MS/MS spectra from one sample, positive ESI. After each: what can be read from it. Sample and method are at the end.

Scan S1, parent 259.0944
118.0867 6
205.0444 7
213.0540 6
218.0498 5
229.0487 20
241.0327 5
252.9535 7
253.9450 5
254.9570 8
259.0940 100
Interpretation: Ion formula probably C15H15O4+. RT 44 s.

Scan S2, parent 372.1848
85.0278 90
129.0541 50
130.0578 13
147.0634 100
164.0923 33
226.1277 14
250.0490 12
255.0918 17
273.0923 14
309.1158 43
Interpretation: Ion formula probably C14H30NO10+. (p = 0.57). RT 61 s.
Candidates for C14H26O10 [M+NH4]+, with the chance of each: Ethyl rutinoside, CCOC1OC(COC2OC(C)C(O)C(O)C2O)C(O)C(O)C1O: 0.15; CCOC1OC(CO)C(O)CC1OC1OC(CO)C(O)C(O)C1O: 0.04; CCOC1C(COC2OC(C)C(O)C(O)C2O)OC(O)C(O)C1O: 0.03; not listed: 0.78
Assigned peaks: 85.0278 C4H5O2+; 129.0541 C6H9O3+; 147.0634 C6H11O4+; 226.1277 C8H20NO6+; 273.0923 C12H17O7+; 309.1158 C12H21O9+

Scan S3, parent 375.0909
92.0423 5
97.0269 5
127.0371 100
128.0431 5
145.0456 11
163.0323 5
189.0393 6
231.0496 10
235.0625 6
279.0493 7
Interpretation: Ion C15H19O11+, likely [M+H]+ of C15H18O11; structure open. (p = 0.79). RT 63 s.
Assigned peaks: 97.0269 C5H5O2+; 127.0371 C6H7O3+; 231.0496 C9H11O7+; 279.0493 C13H11O7+

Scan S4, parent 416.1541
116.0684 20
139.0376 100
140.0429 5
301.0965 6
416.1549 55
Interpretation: Ion C18H26NO10+, likely [M+H]+ of C18H25NO10; structure open. Class: Carboxylic acids and derivatives. (p = 0.86). RT 45 s.
Assigned peaks: 116.0684 C5H10NO2+; 139.0376 C7H7O3+; 416.1549 precursor

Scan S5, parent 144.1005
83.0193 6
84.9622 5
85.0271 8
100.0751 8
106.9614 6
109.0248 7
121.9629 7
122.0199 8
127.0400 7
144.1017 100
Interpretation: Ion formula probably C7H14NO2+. A better scan would help confirm this. RT 43 s.

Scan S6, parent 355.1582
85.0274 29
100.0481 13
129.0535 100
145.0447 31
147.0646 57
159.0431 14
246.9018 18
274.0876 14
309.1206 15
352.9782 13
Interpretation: Ion C14H27O10+, likely [M+H]+ of C14H26O10; structure open. Class: Organooxygen compounds. (p = 0.75). RT 62 s.
Candidates for C14H26O10 [M+H]+, with the chance of each: Ethyl rutinoside, CCOC1OC(COC2OC(C)C(O)C(O)C2O)C(O)C(O)C1O: 0.15; CCCOC1OC(CO)C(O)C(O)C1OC1OCC(O)C(O)C1O: 0.05; CCOC1OC(CO)C(O)CC1OC1OC(CO)C(O)C(O)C1O: 0.03; not listed: 0.77
Assigned peaks: 85.0274 C4H5O2+; 129.0535 C6H9O3+; 147.0646 C6H11O4+; 159.0431 C10H7O2+

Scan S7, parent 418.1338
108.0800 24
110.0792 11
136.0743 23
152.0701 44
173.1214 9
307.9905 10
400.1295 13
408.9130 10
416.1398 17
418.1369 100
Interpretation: By mass alone: 152.0701 C8H10NO2+, 108.0800 C7H10N+. RT 56 s.

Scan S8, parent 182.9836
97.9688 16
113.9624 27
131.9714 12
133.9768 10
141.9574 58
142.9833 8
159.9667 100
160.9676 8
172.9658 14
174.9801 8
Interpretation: Likely inorganic or metal-containing ion. (p = 0.80). RT 63 s.

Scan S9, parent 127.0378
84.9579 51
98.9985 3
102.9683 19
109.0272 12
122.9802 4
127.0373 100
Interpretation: Ion formula probably C6H7O3+. RT 63 s.

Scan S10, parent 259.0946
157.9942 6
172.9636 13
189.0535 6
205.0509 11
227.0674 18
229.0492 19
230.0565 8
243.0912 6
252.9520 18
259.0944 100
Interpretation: Ion formula probably C15H15O4+. RT 47 s.

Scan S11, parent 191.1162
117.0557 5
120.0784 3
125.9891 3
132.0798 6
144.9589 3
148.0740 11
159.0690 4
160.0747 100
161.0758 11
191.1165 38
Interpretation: Likely N-Methylserotonin, CNCCc1c[nH]c2ccc(O)cc12 (C11H14N2O, [M+H]+). Class: Indoles and derivatives. (p = 0.76). RT 46 s.
Candidates for C11H14N2O [M+H]+, with the chance of each: N-Methylserotonin, CNCCc1c[nH]c2ccc(O)cc12: 0.76; not listed: 0.24
Assigned peaks: 132.0798 C9H10N+; 148.0740 C9H10NO+; 160.0747 C10H10NO+; 191.1165 precursor

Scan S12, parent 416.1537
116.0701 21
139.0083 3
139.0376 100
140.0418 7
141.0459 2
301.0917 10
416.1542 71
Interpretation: Ion C18H26NO10+, likely [M+H]+ of C18H25NO10; structure open. Class: Carboxylic acids and derivatives. (p = 0.89). RT 44 s.
Assigned peaks: 116.0701 C5H10NO2+; 139.0376 C7H7O3+; 416.1542 precursor

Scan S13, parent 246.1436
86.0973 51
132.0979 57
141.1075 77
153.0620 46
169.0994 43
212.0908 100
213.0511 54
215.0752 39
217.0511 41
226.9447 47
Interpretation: Not annotated. RT 58 s.

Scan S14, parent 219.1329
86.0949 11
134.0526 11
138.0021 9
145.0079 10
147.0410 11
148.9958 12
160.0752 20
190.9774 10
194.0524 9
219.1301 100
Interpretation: Ion formula C9H19N2O4+; adduct and structure open. A better scan would help confirm this. RT 53 s.

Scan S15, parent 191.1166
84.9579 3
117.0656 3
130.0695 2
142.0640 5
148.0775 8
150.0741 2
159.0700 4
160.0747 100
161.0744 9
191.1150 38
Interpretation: Ion C11H15N2O+, likely [M+H]+ of C11H14N2O; structure open. Class: Indoles and derivatives. A better scan would help confirm this. (p = 0.93). RT 49 s.
Candidates for C11H14N2O [M+H]+, with the chance of each: N-Methylserotonin, CNCCc1c[nH]c2ccc(O)cc12: 0.22; Norpsilocin, CNCCc1c[nH]c2cccc(O)c12: 0.06; alline, CN1CCC2(O)c3ccccc3NC12: 0.04; not listed: 0.68
Assigned peaks: 142.0640 C10H8N+; 160.0747 C10H10NO+; 191.1150 precursor

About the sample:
Organism or sample type: Citrus sinensis
MS platform: maXis 4G
Preparation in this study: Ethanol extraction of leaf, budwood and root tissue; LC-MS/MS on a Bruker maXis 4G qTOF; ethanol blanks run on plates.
Run details: genotype: rootstock Sour Orange; disease rating: 2.5; setting: orchard grove; extract: ethanol; strain: Parson Brown scion; health: Survivor; material: Leaf
Study: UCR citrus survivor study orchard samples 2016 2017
